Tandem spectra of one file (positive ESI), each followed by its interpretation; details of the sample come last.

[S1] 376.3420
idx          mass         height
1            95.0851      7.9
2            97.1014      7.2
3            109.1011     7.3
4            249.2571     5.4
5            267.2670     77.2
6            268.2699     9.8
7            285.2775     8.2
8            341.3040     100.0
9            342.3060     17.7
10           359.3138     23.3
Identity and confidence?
Probably MG 18:0, C21H42O4, as [M+NH4]+. Observed at 738 s.
Peak assignments: m/z 95.0851 C7H11+; m/z 97.1014 C7H13+; m/z 109.1011 C8H13+; m/z 249.2571 C18H33+; m/z 267.2670 C18H35O+; m/z 285.2775 C18H37O2+ (loss of C3H9NO2); m/z 341.3040 C21H41O3+ (loss of H2O + NH3); m/z 359.3138 C21H43O4+ (loss of NH3)

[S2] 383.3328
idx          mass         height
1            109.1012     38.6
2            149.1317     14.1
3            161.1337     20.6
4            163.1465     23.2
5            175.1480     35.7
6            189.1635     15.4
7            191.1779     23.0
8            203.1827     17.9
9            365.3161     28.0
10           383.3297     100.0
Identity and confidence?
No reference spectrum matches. Formula: undetermined. Low-mass fragments fit 109.1012 C8H13+. Observed at 754 s.

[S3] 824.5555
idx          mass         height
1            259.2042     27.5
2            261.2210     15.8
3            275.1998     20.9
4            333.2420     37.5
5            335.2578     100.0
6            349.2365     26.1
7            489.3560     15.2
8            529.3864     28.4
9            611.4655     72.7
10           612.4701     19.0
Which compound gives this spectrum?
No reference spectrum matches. Formula: undetermined. Observed at 754 s.

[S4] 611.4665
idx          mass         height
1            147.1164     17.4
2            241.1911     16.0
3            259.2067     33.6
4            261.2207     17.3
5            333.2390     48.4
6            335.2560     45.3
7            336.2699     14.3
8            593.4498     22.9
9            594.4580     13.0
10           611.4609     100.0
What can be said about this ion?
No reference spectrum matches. Formula: undetermined. Low-mass fragments fit 147.1164 C11H15+. Observed at 761 s.

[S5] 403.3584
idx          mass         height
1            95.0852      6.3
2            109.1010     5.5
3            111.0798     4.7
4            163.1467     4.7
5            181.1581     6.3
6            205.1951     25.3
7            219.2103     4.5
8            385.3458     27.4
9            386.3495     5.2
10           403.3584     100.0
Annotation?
C27H47O2+; most likely C27H46O2 as [M+H]+. No structure assigned. Observed at 758 s.
Peak assignments: m/z 95.0852 C7H11+; m/z 109.1010 C8H13+; m/z 111.0798 C7H11O+; m/z 163.1467 C12H19+; m/z 181.1581 C12H21O+; m/z 205.1951 C15H25+; m/z 219.2103 C16H27+; m/z 385.3458 C27H45O+ (loss of H2O); m/z 403.3584 C27H47O2+ (precursor)

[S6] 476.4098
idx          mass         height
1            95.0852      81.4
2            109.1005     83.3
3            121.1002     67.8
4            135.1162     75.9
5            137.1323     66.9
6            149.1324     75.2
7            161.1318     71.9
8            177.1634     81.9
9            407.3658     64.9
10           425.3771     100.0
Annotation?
C30H54NO3+; most likely C30H50O3 as [M+NH4]+. No structure assigned. Observed at 786 s.
Peak assignments: m/z 95.0852 C7H11+; m/z 109.1005 C8H13+; m/z 137.1323 C10H17+; m/z 177.1634 C13H21+

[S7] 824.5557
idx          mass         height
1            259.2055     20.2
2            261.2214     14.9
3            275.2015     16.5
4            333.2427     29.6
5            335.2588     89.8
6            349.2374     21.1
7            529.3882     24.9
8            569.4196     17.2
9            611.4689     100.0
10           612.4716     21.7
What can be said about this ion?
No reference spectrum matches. Formula: undetermined. Observed at 751 s.

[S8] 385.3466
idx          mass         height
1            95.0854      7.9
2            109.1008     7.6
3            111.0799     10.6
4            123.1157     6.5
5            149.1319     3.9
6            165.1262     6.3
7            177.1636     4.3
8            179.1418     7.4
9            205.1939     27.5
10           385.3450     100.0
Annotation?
C27H45O+; most likely C27H44O as [M+H]+. No structure assigned. Observed at 757 s.
Peak assignments: m/z 95.0854 C7H11+; m/z 109.1008 C8H13+; m/z 111.0799 C7H11O+; m/z 165.1262 C11H17O+; m/z 177.1636 C13H21+; m/z 179.1418 C12H19O+; m/z 205.1939 C15H25+; m/z 385.3450 C27H45O+ (precursor)

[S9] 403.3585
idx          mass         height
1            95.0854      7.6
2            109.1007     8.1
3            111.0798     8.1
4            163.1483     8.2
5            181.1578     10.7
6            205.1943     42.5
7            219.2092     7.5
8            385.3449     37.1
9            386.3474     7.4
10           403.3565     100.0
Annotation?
C27H47O2+; most likely C27H46O2 as [M+H]+. No structure assigned. Observed at 760 s.
Peak assignments: m/z 95.0854 C7H11+; m/z 109.1007 C8H13+; m/z 111.0798 C7H11O+; m/z 163.1483 C12H19+; m/z 181.1578 C12H21O+; m/z 205.1943 C15H25+; m/z 385.3449 C27H45O+ (loss of H2O); m/z 403.3565 C27H47O2+ (precursor)

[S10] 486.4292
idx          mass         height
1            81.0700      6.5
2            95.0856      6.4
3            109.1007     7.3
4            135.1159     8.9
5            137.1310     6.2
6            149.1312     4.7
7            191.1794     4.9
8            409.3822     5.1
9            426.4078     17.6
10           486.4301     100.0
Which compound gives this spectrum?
C32H56NO2+; most likely C32H55NO2 as [M+H]+. No structure assigned. Observed at 747 s.
Peak assignments: m/z 81.0700 C6H9+; m/z 95.0856 C7H11+; m/z 109.1007 C8H13+; m/z 191.1794 C14H23+; m/z 409.3822 C30H49+ (loss of C2H7NO2); m/z 426.4078 C30H52N+ (loss of C2H4O2); m/z 486.4301 C32H56NO2+ (precursor)

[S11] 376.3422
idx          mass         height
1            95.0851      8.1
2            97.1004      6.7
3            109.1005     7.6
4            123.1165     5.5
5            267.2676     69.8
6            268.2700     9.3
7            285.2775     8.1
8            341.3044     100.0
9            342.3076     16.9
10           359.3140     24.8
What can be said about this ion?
C21H46NO4+; most likely C21H42O4 as [M+NH4]+. No structure assigned. Likely class: Glycerolipids. Observed at 734 s.
Peak assignments: m/z 95.0851 C7H11+; m/z 97.1004 C7H13+; m/z 109.1005 C8H13+; m/z 267.2676 C18H35O+; m/z 285.2775 C18H37O2+ (loss of C3H9NO2); m/z 341.3044 C21H41O3+ (loss of H2O + NH3); m/z 359.3140 C21H43O4+ (loss of NH3)

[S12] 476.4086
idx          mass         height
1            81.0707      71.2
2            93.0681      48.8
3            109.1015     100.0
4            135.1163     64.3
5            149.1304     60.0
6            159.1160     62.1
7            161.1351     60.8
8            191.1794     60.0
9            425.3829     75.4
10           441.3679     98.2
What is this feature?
C30H54NO3+; most likely C30H50O3 as [M+NH4]+. No structure assigned. Observed at 770 s.

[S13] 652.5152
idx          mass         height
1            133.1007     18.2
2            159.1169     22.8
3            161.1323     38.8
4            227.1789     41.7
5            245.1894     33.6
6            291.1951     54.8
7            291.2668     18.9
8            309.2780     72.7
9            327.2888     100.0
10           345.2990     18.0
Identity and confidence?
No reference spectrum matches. Formula candidates: C38H70NO7+, score 0.65. Assuming C38H70NO7+: assigned ions: 345.2990 C20H41O4+, 327.2888 C20H39O3+, 309.2780 C20H37O2+, 291.2668 C20H35O+, 291.1951 C18H27O3+, 245.1894 C17H25O+, 227.1789 C17H23+, 159.1169 C12H15+. Observed at 783 s.

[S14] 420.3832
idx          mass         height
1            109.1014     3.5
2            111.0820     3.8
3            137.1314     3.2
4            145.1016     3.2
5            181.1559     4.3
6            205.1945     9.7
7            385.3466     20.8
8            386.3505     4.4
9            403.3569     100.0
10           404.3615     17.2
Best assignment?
C27H50NO2+; most likely C27H46O2 as [M+NH4]+. No structure assigned. Observed at 752 s.
Peak assignments: m/z 205.1945 C15H25+; m/z 385.3466 C27H45O+ (loss of H2O + NH3); m/z 403.3569 C27H47O2+ (loss of NH3)

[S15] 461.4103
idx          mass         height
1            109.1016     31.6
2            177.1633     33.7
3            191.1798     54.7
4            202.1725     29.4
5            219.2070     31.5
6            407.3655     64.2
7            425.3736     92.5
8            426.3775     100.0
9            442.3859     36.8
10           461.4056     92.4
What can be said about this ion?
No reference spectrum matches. Formula: undetermined. Observed at 759 s.

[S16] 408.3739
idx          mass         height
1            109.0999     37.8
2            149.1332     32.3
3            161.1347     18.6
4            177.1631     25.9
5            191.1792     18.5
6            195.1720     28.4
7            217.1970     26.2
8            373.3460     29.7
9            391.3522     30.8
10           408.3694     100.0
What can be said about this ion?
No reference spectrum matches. Formula: undetermined. Observed at 760 s.

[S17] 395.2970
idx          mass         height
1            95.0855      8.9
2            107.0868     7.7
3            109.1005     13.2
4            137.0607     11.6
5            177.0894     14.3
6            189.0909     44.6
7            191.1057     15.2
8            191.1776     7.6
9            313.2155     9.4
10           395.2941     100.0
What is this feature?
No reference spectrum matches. Formula: undetermined. Low-mass fragments fit 109.1005 C8H13+, 95.0855 C7H11+. Observed at 734 s.

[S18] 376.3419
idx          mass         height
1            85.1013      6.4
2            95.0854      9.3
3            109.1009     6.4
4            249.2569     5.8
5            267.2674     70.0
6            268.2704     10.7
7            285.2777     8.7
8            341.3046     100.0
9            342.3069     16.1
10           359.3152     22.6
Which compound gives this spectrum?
Probably MG 18:0, C21H42O4, as [M+NH4]+. Observed at 736 s.
Peak assignments: m/z 85.1013 C6H13+; m/z 95.0854 C7H11+; m/z 109.1009 C8H13+; m/z 249.2569 C18H33+; m/z 267.2674 C18H35O+; m/z 285.2777 C18H37O2+ (loss of C3H9NO2); m/z 341.3046 C21H41O3+ (loss of H2O + NH3); m/z 359.3152 C21H43O4+ (loss of NH3)

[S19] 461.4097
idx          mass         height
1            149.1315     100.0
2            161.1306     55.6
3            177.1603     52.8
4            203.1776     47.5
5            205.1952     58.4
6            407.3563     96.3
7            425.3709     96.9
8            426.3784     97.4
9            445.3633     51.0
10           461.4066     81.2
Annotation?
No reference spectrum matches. Formula: undetermined. Observed at 761 s.

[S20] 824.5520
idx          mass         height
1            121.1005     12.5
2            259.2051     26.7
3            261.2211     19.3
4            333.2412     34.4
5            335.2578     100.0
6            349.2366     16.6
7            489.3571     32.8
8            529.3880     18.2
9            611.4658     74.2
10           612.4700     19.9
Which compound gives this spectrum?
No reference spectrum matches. Formula: undetermined. Observed at 745 s.

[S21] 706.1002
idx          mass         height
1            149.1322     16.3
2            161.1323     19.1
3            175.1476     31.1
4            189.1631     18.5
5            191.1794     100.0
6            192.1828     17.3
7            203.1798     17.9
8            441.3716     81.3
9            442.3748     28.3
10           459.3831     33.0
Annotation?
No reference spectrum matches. Formula: undetermined. Observed at 750 s.

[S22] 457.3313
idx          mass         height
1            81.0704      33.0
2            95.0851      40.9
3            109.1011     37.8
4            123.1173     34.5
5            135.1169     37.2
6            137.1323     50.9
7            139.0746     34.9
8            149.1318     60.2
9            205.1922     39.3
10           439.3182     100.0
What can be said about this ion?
C29H45O4+; most likely C29H44O4 as [M+H]+. No structure assigned. Observed at 779 s.
Peak assignments: m/z 81.0704 C6H9+; m/z 95.0851 C7H11+; m/z 109.1011 C8H13+; m/z 137.1323 C10H17+; m/z 139.0746 C8H11O2+; m/z 439.3182 C29H43O3+ (loss of H2O)

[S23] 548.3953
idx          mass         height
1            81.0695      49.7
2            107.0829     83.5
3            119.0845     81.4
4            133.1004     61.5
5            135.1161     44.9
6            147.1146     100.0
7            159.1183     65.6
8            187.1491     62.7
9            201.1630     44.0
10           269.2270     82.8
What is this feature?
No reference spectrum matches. Formula: undetermined. Low-mass fragments fit 81.0695 C6H9+. Observed at 754 s.

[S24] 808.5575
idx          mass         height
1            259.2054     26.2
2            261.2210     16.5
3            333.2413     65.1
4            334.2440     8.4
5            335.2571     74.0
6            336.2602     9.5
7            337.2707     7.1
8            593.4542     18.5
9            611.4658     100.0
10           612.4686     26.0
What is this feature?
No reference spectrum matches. Formula: undetermined. Observed at 745 s.

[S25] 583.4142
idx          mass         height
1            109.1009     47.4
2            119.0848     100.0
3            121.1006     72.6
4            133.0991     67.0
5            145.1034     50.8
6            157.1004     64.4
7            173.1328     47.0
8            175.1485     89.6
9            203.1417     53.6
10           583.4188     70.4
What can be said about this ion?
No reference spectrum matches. Formula: undetermined. Low-mass fragments fit 173.1328 C13H17+, 157.1004 C12H13+, 119.0848 C9H11+, 109.1009 C8H13+. Observed at 765 s.

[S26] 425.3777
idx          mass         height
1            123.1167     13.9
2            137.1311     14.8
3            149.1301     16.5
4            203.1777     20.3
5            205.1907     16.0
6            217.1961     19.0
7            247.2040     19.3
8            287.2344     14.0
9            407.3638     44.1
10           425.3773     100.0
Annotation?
The ion is C30H49O+. Observed at 735 s.

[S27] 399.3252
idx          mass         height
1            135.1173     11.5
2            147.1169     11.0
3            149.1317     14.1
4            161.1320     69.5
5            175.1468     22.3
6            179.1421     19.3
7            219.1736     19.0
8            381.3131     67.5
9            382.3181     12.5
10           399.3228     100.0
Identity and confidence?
C27H43O2+; most likely C27H42O2 as [M+H]+. No structure assigned. Observed at 738 s.
Peak assignments: m/z 147.1169 C11H15+; m/z 175.1468 C13H19+; m/z 179.1421 C12H19O+; m/z 219.1736 C15H23O+; m/z 381.3131 C27H41O+ (loss of H2O); m/z 399.3228 C27H43O2+ (precursor)

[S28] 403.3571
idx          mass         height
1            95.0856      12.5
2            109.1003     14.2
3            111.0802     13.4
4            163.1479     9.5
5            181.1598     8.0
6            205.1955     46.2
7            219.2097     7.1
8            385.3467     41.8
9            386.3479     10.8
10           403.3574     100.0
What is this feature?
C27H47O2+; most likely C27H46O2 as [M+H]+. No structure assigned. Observed at 752 s.
Peak assignments: m/z 95.0856 C7H11+; m/z 109.1003 C8H13+; m/z 111.0802 C7H11O+; m/z 163.1479 C12H19+; m/z 205.1955 C15H25+; m/z 219.2097 C16H27+; m/z 385.3467 C27H45O+ (loss of H2O); m/z 403.3574 C27H47O2+ (precursor)

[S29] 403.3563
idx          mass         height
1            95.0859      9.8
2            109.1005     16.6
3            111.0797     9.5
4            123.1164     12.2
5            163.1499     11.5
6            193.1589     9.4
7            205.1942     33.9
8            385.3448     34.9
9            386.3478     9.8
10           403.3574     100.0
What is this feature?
C27H47O2+; most likely C27H46O2 as [M+H]+. No structure assigned. Observed at 750 s.
Peak assignments: m/z 95.0859 C7H11+; m/z 109.1005 C8H13+; m/z 111.0797 C7H11O+; m/z 193.1589 C13H21O+; m/z 205.1942 C15H25+; m/z 385.3448 C27H45O+ (loss of H2O); m/z 403.3574 C27H47O2+ (precursor)

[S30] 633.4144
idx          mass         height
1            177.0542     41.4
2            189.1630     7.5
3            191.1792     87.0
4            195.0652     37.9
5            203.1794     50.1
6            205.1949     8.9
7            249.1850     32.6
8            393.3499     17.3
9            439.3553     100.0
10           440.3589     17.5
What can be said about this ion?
Tentatively COc1cc(C=CC(=O)OC2CCC3(C)C(CCC4(C)C3CC=C3C5CC(C)(C)CCC5(C(=O)O)CCC34C)C2(C)C)ccc1O or a related isomer (C40H56O6, [M+H]+). Observed at 784 s.
Peak assignments: m/z 177.0542 C10H9O3+; m/z 189.1630 C14H21+; m/z 191.1792 C14H23+; m/z 195.0652 C10H11O4+; m/z 203.1794 C15H23+; m/z 205.1949 C15H25+; m/z 249.1850 C16H25O2+; m/z 393.3499 C29H45+; m/z 439.3553 C30H47O2+

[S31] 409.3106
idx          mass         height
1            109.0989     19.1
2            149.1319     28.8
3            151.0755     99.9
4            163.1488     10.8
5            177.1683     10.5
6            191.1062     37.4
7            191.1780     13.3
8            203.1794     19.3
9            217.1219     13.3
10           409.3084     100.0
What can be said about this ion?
Best ion formula, uncertain: C28H41O2+. This ion alone may not settle the call. Observed at 774 s.
Peak assignments: m/z 151.0755 C9H11O2+; m/z 191.1062 C12H15O2+; m/z 191.1780 C14H23+; m/z 203.1794 C15H23+; m/z 217.1219 C14H17O2+; m/z 409.3084 C28H41O2+ (precursor)

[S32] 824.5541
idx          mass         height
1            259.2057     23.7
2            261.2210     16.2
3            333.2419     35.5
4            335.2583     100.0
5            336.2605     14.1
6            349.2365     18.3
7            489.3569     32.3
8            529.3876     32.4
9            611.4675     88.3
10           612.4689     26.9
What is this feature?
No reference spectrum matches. Formula: undetermined. Observed at 746 s.

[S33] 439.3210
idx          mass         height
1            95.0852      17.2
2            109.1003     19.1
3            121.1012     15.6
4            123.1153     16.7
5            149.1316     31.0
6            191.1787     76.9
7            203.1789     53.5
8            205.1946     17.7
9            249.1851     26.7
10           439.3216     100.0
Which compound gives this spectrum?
The ion is C29H43O3+. A better scan would help confirm this. Observed at 782 s.
Peak assignments: m/z 95.0852 C7H11+; m/z 109.1003 C8H13+; m/z 191.1787 C14H23+; m/z 203.1789 C15H23+; m/z 205.1946 C15H25+; m/z 249.1851 C16H25O2+; m/z 439.3216 C29H43O3+ (precursor)

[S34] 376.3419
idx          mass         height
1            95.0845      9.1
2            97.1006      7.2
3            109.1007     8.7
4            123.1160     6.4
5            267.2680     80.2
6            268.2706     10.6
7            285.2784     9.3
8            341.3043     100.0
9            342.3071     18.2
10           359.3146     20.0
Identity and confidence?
Probably MG 18:0, C21H42O4, as [M+NH4]+. Observed at 737 s.
Peak assignments: m/z 95.0845 C7H11+; m/z 97.1006 C7H13+; m/z 109.1007 C8H13+; m/z 267.2680 C18H35O+; m/z 285.2784 C18H37O2+ (loss of C3H9NO2); m/z 341.3043 C21H41O3+ (loss of H2O + NH3); m/z 359.3146 C21H43O4+ (loss of NH3)

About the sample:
Sample origin: Euphorbia hirta
MS platform: Maxis II q-TOF
Preparation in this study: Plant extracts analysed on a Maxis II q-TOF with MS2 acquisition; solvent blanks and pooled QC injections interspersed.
Project: Various plant parts
